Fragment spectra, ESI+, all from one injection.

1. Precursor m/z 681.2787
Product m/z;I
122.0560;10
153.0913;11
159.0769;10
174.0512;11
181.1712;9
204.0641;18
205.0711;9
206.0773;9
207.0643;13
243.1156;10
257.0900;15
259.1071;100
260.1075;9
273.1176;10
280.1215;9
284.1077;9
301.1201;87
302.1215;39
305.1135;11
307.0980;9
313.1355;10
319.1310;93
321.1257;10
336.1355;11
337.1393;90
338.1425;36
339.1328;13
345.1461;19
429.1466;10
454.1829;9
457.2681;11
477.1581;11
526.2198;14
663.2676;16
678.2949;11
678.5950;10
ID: Neutral losses: H2O to 663.2676. Tentative formulas, best first: C39H41N2O9+ 0.14. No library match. RT = 144 s

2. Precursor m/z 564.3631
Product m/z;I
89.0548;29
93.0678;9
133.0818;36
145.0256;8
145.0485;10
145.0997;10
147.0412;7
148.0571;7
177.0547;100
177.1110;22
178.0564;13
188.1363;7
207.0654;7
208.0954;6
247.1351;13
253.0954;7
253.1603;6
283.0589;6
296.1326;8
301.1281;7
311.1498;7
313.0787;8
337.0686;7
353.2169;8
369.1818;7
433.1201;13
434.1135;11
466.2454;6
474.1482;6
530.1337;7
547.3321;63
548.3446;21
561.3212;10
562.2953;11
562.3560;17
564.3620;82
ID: Likely dodecaethylene glycol, OCCOCCOCCOCCOCCOCCOCCOCCOCCOCCOCCOCCO (C24H50O13, [M+NH4]+). This scan alone may not settle the call. Estimated probability 0.78. RT = 145 s.
Candidates for C24H50O13 [M+NH4]+, with the chance of each: dodecaethylene glycol, OCCOCCOCCOCCOCCOCCOCCOCCOCCOCCOCCOCCO, p=0.78; not listed, p=0.22
Assigned peaks: 564.3620: C24H54NO13+ (precursor); 547.3321: C24H51O13+ (NH3 lost); 301.1281: C14H21O7+; 296.1326: C11H22NO8+; 208.0954: C11H14NO3+; 207.0654: C11H11O4+; 177.1110: C8H17O4+ from *CCOCCOCCOCCO; 177.0547: C10H9O3+; 145.0997: C11H13+; 145.0485: C6H9O4+

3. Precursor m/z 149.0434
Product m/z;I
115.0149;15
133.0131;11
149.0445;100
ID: Best ion formula, uncertain: C5H9O5+. This scan alone may not settle the call. RT = 145 s

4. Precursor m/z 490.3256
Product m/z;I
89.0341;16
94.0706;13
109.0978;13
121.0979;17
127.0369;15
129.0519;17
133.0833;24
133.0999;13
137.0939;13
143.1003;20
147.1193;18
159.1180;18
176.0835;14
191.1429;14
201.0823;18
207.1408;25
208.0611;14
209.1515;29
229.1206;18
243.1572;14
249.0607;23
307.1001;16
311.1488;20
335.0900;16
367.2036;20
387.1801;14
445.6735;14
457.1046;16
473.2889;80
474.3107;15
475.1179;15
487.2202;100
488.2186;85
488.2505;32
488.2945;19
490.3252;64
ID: Best ion formula, uncertain: C21H48NO11+. This scan alone may not settle the call. Some main peaks are unassigned, so the spectrum may be mixed. RT = 145 s

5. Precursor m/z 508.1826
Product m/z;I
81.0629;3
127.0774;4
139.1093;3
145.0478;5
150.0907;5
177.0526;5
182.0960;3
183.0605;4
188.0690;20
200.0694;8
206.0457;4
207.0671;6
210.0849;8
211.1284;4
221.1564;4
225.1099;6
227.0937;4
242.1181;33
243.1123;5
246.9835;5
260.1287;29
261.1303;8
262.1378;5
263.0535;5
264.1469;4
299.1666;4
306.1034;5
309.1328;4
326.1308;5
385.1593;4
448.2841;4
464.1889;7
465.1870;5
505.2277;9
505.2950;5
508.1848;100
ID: Likely formula C24H29NO11 ([M+H]+, ion C24H30NO11+). This scan alone may not settle the call. Estimated probability 0.86. RT = 146 s.
Assigned peaks: 508.1848: C24H30NO11+ (precursor); 464.1889: C23H30NO9+ (CO2 lost); 309.1328: C16H21O6+; 306.1034: C8H20NO11+; 263.0535: C13H11O6+; 260.1287: C15H18NO3+; 242.1181: C15H16NO2+; 225.1099: C12H17O4+; 206.0457: C10H8NO4+; 200.0694: C12H10NO2+; 188.0690: C11H10NO2+; 182.0960: C13H12N+; 177.0526: C10H9O3+; 150.0907: C9H12NO+; 145.0478: C6H9O4+

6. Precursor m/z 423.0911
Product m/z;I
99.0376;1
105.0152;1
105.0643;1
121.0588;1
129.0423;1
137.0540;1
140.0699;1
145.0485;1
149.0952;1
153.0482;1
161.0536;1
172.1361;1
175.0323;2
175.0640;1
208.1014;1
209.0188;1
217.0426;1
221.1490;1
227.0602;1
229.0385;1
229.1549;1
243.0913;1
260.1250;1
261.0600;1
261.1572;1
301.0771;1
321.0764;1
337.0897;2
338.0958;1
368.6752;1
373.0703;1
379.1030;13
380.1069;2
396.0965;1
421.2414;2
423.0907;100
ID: Best ion formula, uncertain: C17H20NaO11+. This scan alone may not settle the call. RT = 147 s

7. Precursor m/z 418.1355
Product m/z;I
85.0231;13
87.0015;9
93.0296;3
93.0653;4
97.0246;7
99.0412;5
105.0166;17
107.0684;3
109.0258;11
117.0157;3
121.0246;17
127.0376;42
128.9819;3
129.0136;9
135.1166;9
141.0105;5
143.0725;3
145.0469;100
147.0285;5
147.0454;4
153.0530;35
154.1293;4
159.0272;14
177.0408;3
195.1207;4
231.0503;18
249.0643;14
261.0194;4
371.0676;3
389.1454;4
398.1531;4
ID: Likely formula C17H20O11 ([M+NH4]+, ion C17H24NO11+). This scan alone may not settle the call. Estimated probability 0.77. RT = 147 s.
Assigned peaks: 231.0503: C9H11O7+; 159.0272: C6H7O5+; 153.0530: C8H9O3+; 147.0285: C5H7O5+; 135.1166: C10H15+; 127.0376: C6H7O3+; 105.0166: C3H5O4+

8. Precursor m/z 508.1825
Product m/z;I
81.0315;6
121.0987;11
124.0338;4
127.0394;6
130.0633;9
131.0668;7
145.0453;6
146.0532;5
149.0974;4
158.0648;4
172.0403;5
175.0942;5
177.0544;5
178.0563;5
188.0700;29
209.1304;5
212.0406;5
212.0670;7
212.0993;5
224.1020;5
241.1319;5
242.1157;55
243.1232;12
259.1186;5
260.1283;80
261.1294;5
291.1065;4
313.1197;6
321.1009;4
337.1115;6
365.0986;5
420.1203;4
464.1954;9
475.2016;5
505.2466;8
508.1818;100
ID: Likely formula C24H29NO11 ([M+H]+, ion C24H30NO11+). This scan alone may not settle the call. Estimated probability 0.86. RT = 147 s.
Assigned peaks: 508.1818: C24H30NO11+ (precursor); 365.0986: C21H17O6+; 337.1115: C13H21O10+; 313.1197: C22H17O2+; 291.1065: C12H19O8+; 260.1283: C15H18NO3+; 259.1186: C12H19O6+; 243.1232: C12H19O5+; 242.1157: C15H16NO2+; 212.0406: C5H10NO8+; 209.1304: C16H17+; 188.0700: C11H10NO2+; 177.0544: C10H9O3+; 175.0942: C8H15O4+; 172.0403: C10H6NO2+; 130.0633: C9H8N+; 127.0394: C6H7O3+

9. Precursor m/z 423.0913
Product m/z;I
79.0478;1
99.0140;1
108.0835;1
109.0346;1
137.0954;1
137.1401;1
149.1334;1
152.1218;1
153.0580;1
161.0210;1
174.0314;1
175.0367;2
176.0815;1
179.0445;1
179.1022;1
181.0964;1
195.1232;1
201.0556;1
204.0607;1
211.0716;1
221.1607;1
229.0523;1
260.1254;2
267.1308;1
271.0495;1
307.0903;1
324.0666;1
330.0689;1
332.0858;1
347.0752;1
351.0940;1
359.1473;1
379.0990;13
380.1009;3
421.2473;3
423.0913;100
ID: Best ion formula, uncertain: C17H20NaO11+. This scan alone may not settle the call. Estimated probability 0.80. RT = 148 s.
Assigned peaks: 423.0913: C17H20NaO11+ (precursor); 379.0990: C16H20NaO9+ (CO2 lost); 351.0940: C13H19O11+ (C4HNa lost); 211.0716: C12H12NaO2+; 201.0556: C12H9O3+; 179.1022: C9H16NaO2+; 179.0445: C11H8NaO+; 161.0210: C7H6NaO3+; 149.1334: C11H17+; 137.0954: C9H13O+

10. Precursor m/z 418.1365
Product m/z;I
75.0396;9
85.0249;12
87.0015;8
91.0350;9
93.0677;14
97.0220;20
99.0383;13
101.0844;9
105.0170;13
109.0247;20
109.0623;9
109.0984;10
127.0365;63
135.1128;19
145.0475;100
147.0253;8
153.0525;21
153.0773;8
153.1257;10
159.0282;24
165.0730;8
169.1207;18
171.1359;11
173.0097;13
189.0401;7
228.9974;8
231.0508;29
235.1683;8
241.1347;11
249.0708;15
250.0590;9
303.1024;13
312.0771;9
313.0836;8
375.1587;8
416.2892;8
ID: Best ion formula, uncertain: C17H24NO11+. This scan alone may not settle the call. RT = 148 s

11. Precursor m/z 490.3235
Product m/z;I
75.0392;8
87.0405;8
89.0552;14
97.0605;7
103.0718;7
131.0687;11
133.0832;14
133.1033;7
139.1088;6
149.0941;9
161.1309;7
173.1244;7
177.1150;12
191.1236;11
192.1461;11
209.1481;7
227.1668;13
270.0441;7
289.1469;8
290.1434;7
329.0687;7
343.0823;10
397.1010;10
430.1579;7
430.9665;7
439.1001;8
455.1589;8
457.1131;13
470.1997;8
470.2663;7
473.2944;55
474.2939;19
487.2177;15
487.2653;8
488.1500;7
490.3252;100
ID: The ion is C21H48NO11+. This scan alone may not settle the call. RT = 150 s

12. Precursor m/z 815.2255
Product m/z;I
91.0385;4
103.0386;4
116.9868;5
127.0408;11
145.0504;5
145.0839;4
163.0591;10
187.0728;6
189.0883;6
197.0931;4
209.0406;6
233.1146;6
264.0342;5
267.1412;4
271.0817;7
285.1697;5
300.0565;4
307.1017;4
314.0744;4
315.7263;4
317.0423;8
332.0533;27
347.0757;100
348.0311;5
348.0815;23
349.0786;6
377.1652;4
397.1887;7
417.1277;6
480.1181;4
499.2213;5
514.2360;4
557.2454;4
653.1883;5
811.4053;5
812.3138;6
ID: Best ion formula, uncertain: C35H43O22+. Estimated probability 0.75. RT = 150 s.
Assigned peaks: 377.1652: C13H29O12+; 347.0757: C17H15O8+; 307.1017: C12H19O9+; 285.1697: C15H25O5+; 271.0817: C12H15O7+; 267.1412: C11H23O7+; 233.1146: C14H17O3+; 163.0591: C6H11O5+; 145.0839: C7H13O3+; 145.0504: C6H9O4+; 103.0386: C4H7O3+; 91.0385: C3H7O3+

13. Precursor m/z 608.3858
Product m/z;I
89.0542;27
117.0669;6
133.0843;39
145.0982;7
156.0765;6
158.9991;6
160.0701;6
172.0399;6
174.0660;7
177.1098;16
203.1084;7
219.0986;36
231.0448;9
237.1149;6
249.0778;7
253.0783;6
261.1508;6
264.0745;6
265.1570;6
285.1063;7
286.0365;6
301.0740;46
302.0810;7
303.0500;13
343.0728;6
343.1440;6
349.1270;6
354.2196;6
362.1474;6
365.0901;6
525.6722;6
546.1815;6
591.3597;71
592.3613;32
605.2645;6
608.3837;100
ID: [M+NH4]+ of C26H54O14: HO-PEG13-OH, OCCOCCOCCOCCOCCOCCOCCOCCOCCOCCOCCOCCOCCO. This scan alone may not settle the call. Estimated probability 0.93. RT = 150 s.
Candidates for C26H54O14 [M+NH4]+, with the chance of each: HO-PEG13-OH, OCCOCCOCCOCCOCCOCCOCCOCCOCCOCCOCCOCCOCCO, p=0.93; not listed, p=0.07
Assigned peaks: 608.3837: C26H58NO14+ (precursor); 591.3597: C26H55O14+ (NH3 lost); 301.0740: C9H17O11+; 265.1570: C19H21O+; 177.1098: C8H17O4+ from *CCOCCOCCOCCO; 172.0399: C10H6NO2+; 133.0843: C6H13O3+ from *CCOCCOCCO

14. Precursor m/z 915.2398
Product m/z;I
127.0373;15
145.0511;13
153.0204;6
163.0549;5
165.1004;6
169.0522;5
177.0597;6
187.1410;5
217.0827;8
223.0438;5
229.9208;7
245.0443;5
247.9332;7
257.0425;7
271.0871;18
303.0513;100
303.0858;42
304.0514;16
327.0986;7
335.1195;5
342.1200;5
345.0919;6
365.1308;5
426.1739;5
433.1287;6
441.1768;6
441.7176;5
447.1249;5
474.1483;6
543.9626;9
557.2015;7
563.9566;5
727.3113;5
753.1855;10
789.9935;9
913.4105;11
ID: Likely formula C39H50O27 ([M+H-2H2O]+, ion C39H47O25+). Estimated probability 0.75. RT = 151 s.
Assigned peaks: 753.1855: C33H37O20+; 441.1768: C21H29O10+; 345.0919: C25H13O2+; 335.1195: C10H23O12+; 327.0986: C22H15O3+; 303.0858: C16H15O6+; 303.0513: C15H11O7+; 257.0425: C14H9O5+; 245.0443: C13H9O5+; 223.0438: C7H11O8+; 163.0549: C13H7+; 127.0373: C6H7O3+

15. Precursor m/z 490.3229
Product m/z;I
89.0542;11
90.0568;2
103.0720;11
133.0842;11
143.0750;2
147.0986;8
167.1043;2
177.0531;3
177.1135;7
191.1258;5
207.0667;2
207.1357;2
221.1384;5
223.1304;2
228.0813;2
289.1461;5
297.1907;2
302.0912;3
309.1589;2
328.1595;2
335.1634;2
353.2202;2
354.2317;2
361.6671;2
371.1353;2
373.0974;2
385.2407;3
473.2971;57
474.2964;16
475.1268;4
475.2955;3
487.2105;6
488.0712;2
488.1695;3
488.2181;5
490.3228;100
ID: Tentatively COCCOCCOCCOCCOCCOCCOCCOCCOCCOCCO (C21H44O11, [M+NH4]+). This scan alone may not settle the call. Estimated probability 0.66. RT = 151 s.
Candidates for C21H44O11 [M+NH4]+, with the chance of each: COCCOCCOCCOCCOCCOCCOCCOCCOCCOCCO, p=0.66; not listed, p=0.34
Assigned peaks: 490.3228: C21H48NO11+ (precursor); 473.2971: C21H45O11+ (NH3 lost); 385.2407: C17H37O9+; 297.1907: C13H29O7+; 221.1384: C10H21O5+; 191.1258: C9H19O4+; 177.0531: C10H9O3+; 133.0842: C6H13O3+

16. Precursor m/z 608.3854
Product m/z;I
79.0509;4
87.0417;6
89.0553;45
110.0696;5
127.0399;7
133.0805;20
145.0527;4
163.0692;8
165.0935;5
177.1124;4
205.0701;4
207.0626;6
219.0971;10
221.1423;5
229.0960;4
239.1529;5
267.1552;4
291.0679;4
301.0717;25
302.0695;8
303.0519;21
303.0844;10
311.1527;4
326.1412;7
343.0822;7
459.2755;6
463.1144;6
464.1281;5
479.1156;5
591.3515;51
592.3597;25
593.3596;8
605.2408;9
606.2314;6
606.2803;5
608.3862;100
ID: Tentatively HO-PEG13-OH, OCCOCCOCCOCCOCCOCCOCCOCCOCCOCCOCCOCCOCCO (C26H54O14, [M+NH4]+). RT = 151 s

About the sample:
Species: Citrus sinensis
Mass spectrometer: maXis 4G
Study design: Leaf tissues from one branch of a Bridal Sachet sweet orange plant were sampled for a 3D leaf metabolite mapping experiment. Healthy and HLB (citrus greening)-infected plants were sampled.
Extract: ethanol (100%)
Material: leaf
Dataset: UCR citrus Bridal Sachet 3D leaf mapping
